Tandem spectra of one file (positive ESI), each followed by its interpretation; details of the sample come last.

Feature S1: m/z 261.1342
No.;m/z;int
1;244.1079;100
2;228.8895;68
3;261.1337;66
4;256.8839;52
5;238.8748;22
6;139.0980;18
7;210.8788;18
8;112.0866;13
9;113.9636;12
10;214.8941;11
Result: Neutral losses: NH3 to 244.1079. RT 14.2 min.

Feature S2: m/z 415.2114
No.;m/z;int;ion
1;119.0854;100;C9H11+
2;91.0575;13;
3;196.5542;9;
4;178.5208;7;
5;98.6772;7;
6;90.2682;7;
7;154.8281;6;
8;62.4582;6;
9;95.7946;6;
10;66.3166;6;
Result: Ion formula probably C24H31O6+. (p = 0.83). RT 2.8 min.
Possible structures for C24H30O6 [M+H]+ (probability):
- 37% CCc1ccc(C2OC3COC(c4ccc(CC)cc4)OC3C(C(O)CO)O2)cc1
- 14% Dimethyldibenzylidene sorbitol, Cc1ccc(C2OC3COC(c4ccc(C)c(C)c4)OC3C(C(O)CO)O2)cc1C
- 49% other

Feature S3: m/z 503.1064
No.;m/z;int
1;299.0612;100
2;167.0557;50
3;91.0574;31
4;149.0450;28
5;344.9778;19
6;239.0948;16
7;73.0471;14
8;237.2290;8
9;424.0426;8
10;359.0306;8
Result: Reads as siloxane background ion. (p = 0.95). RT 2.8 min.

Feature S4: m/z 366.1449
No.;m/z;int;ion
1;366.1451;100;C20H20N3O4+ precursor
2;244.1081;74;C13H14N3O2+
3;135.0444;7;C8H7O2+
4;245.1109;6;
5;216.1118;5;
6;161.0596;3;C10H9O2+
7;242.0935;2;
8;174.0923;2;
9;214.0976;2;
10;90.9767;2;
Result: Tentatively Leucettamine A, Cn1c(Cc2ccc3c(c2)OCO3)c(Cc2ccc3c(c2)OCO3)[nH]c1=N (C20H19N3O4, [M+H]+). Likely class: Benzodioxoles. (p = 0.68). RT 10.2 min.
Possible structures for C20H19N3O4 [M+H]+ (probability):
- 68% Leucettamine A, Cn1c(Cc2ccc3c(c2)OCO3)c(Cc2ccc3c(c2)OCO3)[nH]c1=N
- 32% other

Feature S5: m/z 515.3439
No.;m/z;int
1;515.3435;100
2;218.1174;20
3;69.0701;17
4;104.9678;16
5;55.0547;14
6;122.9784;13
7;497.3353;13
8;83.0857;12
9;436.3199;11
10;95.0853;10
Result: No confident match or formula. RT 2.6 min.

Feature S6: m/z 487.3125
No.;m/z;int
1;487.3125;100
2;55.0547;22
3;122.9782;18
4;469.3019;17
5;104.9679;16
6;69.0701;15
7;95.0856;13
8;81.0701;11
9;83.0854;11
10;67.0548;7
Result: Neutral losses: H2O to 469.3019. RT 5.9 min.

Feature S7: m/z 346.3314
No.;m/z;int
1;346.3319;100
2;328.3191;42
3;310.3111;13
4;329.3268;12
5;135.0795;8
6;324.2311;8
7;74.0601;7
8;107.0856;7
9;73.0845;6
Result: Ion formula probably C20H44NO3+. RT 10.6 min.

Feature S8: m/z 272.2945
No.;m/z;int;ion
1;254.2841;100;C17H36N+ loss of H2O
2;69.0702;16;C5H9+
3;83.0855;12;C6H11+
4;272.2945;12;C17H38NO+ precursor
5;97.1011;11;C7H13+
6;255.2871;9;
7;55.0547;7;C4H7+
8;255.1739;6;
9;71.0856;6;C5H11+
10;129.9154;4;
Result: Tentatively the lipid SPB 17:0;O (C17H37NO, [M+H]+). (p = 0.79). RT 2.6 min.

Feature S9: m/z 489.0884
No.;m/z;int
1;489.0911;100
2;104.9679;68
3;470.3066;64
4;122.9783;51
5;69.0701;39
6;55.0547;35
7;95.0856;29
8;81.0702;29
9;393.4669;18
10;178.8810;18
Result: Not annotated. RT 2.5 min.

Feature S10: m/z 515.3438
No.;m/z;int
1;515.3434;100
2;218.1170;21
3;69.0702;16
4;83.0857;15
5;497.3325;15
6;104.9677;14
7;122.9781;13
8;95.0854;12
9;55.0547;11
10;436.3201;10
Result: Neutral losses: H2O to 497.3325. Ranked ion formulas (unconfirmed): C25H47N4O7+, score 0.22. RT 10.6 min.

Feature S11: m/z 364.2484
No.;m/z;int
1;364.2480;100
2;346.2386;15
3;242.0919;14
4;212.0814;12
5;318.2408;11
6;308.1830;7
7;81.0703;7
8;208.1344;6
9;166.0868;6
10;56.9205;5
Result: Ion formula probably C21H34NO4+. RT 10.5 min.

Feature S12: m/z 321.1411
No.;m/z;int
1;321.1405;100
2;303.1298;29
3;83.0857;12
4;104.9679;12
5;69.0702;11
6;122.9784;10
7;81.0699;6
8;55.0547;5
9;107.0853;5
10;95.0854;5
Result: Neutral losses: H2O to 303.1298. RT 10.1 min.

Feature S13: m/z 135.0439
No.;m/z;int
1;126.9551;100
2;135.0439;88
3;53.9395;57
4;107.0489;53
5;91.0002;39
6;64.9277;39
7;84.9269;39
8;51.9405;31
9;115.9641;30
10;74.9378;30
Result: Ion formula probably C8H7O2+. Much of the strong signal is not assigned to this ion. RT 14.3 min.

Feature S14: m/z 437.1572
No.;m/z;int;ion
1;405.1299;100;C20H17N6O4+ loss of CH4O
2;121.0509;45;C5H5N4+
3;335.1133;32;C18H15N4O3+
4;437.1565;21;C21H21N6O5+ precursor
5;191.0672;11;
6;409.4691;8;
7;261.7855;8;
8;227.0709;8;C14H11O3+
9;406.1284;8;
10;330.7630;7;
Result: Ion formula probably C21H21N6O5+. (p = 0.50). RT 10.0 min.

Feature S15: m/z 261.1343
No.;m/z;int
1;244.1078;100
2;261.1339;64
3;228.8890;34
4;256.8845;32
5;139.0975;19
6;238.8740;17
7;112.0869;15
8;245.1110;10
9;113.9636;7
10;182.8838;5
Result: Neutral losses: NH3 to 244.1078. RT 6.2 min.

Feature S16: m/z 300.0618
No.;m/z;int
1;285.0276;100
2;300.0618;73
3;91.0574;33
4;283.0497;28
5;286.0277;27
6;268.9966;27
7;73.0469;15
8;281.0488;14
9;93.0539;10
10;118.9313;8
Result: Not annotated. RT 2.7 min.

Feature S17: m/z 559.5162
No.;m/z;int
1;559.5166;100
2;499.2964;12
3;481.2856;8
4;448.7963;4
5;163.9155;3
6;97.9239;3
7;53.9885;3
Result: The ion is C34H68N2NaO2+. This ion alone may not settle the call. RT 2.7 min.

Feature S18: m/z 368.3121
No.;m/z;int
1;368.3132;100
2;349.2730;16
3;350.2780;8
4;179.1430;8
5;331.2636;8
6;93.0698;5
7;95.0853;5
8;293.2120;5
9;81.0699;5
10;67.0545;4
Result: Unknown. RT 2.5 min.

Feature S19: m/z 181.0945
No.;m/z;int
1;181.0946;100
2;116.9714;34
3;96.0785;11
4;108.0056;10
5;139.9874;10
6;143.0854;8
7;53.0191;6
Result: Ion formula probably C7H14N2NaO2+. RT 13.3 min.

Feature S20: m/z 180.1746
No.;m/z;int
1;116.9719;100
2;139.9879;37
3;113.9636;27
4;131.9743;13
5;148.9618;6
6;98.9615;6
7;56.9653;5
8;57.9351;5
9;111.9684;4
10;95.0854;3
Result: Ion formula probably C12H22N+. This spectrum alone may not be enough to confirm it. Much of the strong signal is not assigned to this ion. RT 10.3 min.

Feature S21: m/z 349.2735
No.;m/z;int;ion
1;349.2735;100;C22H37O3+ precursor
2;179.1429;66;C12H19O+
3;123.0803;29;C8H11O+
4;293.2108;18;C18H29O3+ loss of C4H8
5;95.0855;6;C7H11+
6;81.0700;6;C6H9+
7;331.2631;6;C22H35O2+ loss of H2O
8;109.0648;5;C7H9O+
9;69.0701;5;C5H9+
10;180.1464;4;
Result: [M+H]+ of C22H36O3; a weak lead is 12,15-Epoxy-13,14-dimethyleicosa-10,12,14-trienoic acid, CCCCCc1oc(C=CCCCCCCCCC(=O)O)c(C)c1C or something close to it. Likely class: Fatty Acyls. (p = 0.54). RT 2.6 min.
Possible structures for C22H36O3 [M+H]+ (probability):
- 54% 12,15-Epoxy-13,14-dimethyleicosa-10,12,14-trienoic acid, CCCCCc1oc(C=CCCCCCCCCC(=O)O)c(C)c1C
- 46% other

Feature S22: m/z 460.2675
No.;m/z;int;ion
1;119.0855;100;C9H11+
2;135.0804;26;C9H11O+
3;104.9679;10;
4;69.0702;9;C5H9+
5;95.0856;9;C7H11+
6;67.0546;8;C5H7+
7;122.9786;7;
8;81.0701;6;C6H9+
9;107.0859;6;C8H11+
10;441.2711;5;
Result: [M+Na]+ of C25H35N5O2, probably N=C(N)c1ccc(OCCCC2CCN(CCCOc3ccc(C(=N)N)cc3)CC2)cc1. (p = 0.77). RT 10.4 min.
Possible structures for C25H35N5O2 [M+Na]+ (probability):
- 77% N=C(N)c1ccc(OCCCC2CCN(CCCOc3ccc(C(=N)N)cc3)CC2)cc1
- 23% other

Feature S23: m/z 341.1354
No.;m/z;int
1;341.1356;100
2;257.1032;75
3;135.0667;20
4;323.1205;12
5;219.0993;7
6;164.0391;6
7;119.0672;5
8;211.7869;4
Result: No annotation. RT 13.8 min.

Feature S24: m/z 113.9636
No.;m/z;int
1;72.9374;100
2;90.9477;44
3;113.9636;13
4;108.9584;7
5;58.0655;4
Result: Likely iron adduct ion: FeC2H4NO+. (p = 0.97). RT 10.5 min.

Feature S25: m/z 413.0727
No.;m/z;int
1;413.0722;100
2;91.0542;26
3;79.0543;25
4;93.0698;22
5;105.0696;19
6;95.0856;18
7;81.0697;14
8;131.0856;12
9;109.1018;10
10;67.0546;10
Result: Ranked ion formulas (unconfirmed): C18H13N4O8+, score 0.21; C17H17O12+, score 0.19. RT 2.4 min.

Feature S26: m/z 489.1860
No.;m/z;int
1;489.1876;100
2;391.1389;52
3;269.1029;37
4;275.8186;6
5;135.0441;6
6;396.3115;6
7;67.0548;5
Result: Ranked ion formulas (unconfirmed): C24H29N2O9+, score 0.20. RT 2.2 min.

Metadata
MS platform: Q Exactive
Run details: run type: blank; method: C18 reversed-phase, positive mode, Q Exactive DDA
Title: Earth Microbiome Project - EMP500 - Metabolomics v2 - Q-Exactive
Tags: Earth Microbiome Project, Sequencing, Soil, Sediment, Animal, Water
